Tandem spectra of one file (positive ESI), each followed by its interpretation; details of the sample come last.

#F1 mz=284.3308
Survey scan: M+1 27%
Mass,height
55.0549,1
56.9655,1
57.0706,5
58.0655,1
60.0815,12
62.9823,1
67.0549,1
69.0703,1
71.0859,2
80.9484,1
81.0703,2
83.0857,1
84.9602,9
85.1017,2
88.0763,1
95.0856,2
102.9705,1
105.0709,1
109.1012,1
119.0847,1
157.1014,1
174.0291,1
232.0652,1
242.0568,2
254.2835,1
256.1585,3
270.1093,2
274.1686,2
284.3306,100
Ion formula C19H42N+; adduct and structure open. Elutes at 7.9 min. CE 40.

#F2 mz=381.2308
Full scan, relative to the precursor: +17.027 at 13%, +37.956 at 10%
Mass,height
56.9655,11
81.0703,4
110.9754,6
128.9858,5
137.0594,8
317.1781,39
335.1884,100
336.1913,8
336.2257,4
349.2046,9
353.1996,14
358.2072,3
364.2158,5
Precursor loses C2H4 to 353.1996. Formula candidates: C18H37O6S+ (67% of fragment height). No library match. Elutes at 7.9 min. CE 40.

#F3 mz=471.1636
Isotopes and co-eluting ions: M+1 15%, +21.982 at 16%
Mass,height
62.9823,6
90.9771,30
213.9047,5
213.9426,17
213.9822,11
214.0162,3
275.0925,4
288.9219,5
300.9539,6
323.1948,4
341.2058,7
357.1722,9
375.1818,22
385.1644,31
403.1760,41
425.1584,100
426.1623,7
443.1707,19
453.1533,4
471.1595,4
Precursor loses CO to 443.1707, CH2O2 to 425.1584, C3H2O3 to 385.1644. Formula: undetermined. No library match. Elutes at 7.9 min. CE 40.

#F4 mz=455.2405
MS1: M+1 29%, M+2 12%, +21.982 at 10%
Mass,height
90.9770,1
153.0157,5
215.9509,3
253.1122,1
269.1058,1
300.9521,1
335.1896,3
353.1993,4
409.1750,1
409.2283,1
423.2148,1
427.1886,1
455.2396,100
Tentative composition C25H36NaO6+. Elutes at 7.9 min. CE 40.

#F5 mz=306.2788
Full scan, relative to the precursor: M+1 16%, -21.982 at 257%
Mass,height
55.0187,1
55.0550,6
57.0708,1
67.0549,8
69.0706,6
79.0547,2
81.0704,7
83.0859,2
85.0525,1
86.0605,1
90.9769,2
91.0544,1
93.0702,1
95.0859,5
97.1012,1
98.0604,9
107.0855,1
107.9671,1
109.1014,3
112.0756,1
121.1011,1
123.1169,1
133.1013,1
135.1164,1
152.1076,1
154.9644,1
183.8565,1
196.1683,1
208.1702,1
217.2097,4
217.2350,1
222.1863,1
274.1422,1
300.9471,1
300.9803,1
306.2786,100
Likely formula C20H35NO ([M+H]+, ion C20H36NO+). Confidence 0.72. Elutes at 7.9 min. CE 40.
Peak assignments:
55.0187 = C3H3O+
55.0550 = C4H7+
57.0708 = C4H9+
67.0549 = C5H7+
69.0706 = C5H9+
79.0547 = C6H7+
81.0704 = C6H9+
83.0859 = C6H11+
86.0605 = C4H8NO+
91.0544 = C7H7+
93.0702 = C7H9+
95.0859 = C7H11+
97.1012 = C7H13+
98.0604 = C5H8NO+
107.0855 = C8H11+ (C12H25NO lost)
109.1014 = C8H13+ (C12H23NO lost)
112.0756 = C6H10NO+ (C14H26 lost)
121.1011 = C9H13+ (C11H23NO lost)
123.1169 = C9H15+ (C11H21NO lost)
133.1013 = C10H13+ (C10H23NO lost)
135.1164 = C10H15+ (C10H21NO lost)
152.1076 = C9H14NO+ (C11H22 lost)
208.1702 = C13H22NO+ (C7H14 lost)
222.1863 = C14H24NO+ (C6H12 lost)
306.2786 = C20H36NO+ precursor
Structure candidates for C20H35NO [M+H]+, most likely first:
2-[(8Z,11Z)-heptadeca-8,11-dienyl]-4,5-dihydro-1,3-oxazole, CCCCCC=CCC=CCCCCCCCC1=NCCO1, p=0.30
none of these, p=0.70

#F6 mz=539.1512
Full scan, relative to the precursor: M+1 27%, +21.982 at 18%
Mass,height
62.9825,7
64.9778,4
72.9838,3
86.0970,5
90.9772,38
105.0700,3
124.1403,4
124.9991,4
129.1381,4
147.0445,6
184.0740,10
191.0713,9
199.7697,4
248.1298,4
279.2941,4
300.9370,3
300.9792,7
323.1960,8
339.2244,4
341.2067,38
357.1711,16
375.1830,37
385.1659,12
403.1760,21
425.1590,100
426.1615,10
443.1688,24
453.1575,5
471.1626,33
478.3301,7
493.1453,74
Precursor loses CH2O2 to 493.1453. Small ions: 86.0970 C5H12N+. Formula: undetermined. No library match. Elutes at 7.9 min. CE 40.

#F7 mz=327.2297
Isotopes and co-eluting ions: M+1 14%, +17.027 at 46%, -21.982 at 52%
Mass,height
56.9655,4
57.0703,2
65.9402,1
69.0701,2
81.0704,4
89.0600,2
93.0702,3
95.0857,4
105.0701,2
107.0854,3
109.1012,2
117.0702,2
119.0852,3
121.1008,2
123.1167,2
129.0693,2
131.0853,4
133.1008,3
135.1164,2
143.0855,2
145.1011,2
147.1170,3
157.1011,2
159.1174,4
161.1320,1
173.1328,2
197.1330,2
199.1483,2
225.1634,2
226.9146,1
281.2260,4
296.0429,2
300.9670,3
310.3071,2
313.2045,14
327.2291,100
Likely formula C20H32O2 ([M+Na]+, ion C20H32NaO2+). Confidence 1.00. Elutes at 7.9 min. CE 40.
Peak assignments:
57.0703 = C4H9+
69.0701 = C5H9+
81.0704 = C6H9+
93.0702 = C7H9+
95.0857 = C7H11+
105.0701 = C8H9+
107.0854 = C8H11+
109.1012 = C8H13+
117.0702 = C9H9+
119.0852 = C9H11+
121.1008 = C9H13+
123.1167 = C9H15+
129.0693 = C10H9+ (C10H23NaO2 lost)
131.0853 = C10H11+ (C10H21NaO2 lost)
133.1008 = C10H13+ (C10H19NaO2 lost)
135.1164 = C10H15+ (C10H17NaO2 lost)
143.0855 = C11H11+ (C9H21NaO2 lost)
145.1011 = C11H13+ (C9H19NaO2 lost)
147.1170 = C11H15+ (C9H17NaO2 lost)
157.1011 = C12H13+ (C8H19NaO2 lost)
159.1174 = C12H15+ (C8H17NaO2 lost)
161.1320 = C12H17+ (C8H15NaO2 lost)
173.1328 = C13H17+ (C7H15NaO2 lost)
199.1483 = C15H19+ (C5H13NaO2 lost)
225.1634 = C17H21+ (C3H11NaO2 lost)
327.2291 = C20H32NaO2+ precursor
Structure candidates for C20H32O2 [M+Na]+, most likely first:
mestanolone, CC12CCC(=O)CC1CCC1C2CCC2(C)C1CCC2(C)O, p=0.46
CC1(O)CCC2C3CCC4CCCCC4(C=O)C3CCC21C, p=0.05
CC1(C=O)CCCC2(C)C1CCC13CC(CO)C(CCC12)C3, p=0.04
none of these, p=0.45

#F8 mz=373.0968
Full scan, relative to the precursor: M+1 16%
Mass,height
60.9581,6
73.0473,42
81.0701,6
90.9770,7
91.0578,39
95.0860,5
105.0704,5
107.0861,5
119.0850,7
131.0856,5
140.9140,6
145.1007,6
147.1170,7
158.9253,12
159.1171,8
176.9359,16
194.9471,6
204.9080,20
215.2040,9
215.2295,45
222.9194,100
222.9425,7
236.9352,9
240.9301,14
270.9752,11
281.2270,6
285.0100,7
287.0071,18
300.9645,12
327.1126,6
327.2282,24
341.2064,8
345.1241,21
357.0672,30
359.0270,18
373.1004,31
Small ions: 159.1171 C12H15+, 147.1170 C11H15+, 131.0856 C10H11+, 107.0861 C8H11+, 105.0704 C8H9+, 95.0860 C7H11+, 81.0701 C6H9+. Formula: undetermined. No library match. Elutes at 7.9 min. CE 40.

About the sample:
Species: Triticum aestivum
Instrument: Thermo Q Exactive HF-X Orbitrap
This injection: strain: Zhoumai 22; method: positive polarity, C18; extract: 80% methanol; material: grain; chromatography: Reversed phase; Thermo Hypersil GOLD C18 (100 x 2.1mm, 1.9um); sample source: wheat grains
Study: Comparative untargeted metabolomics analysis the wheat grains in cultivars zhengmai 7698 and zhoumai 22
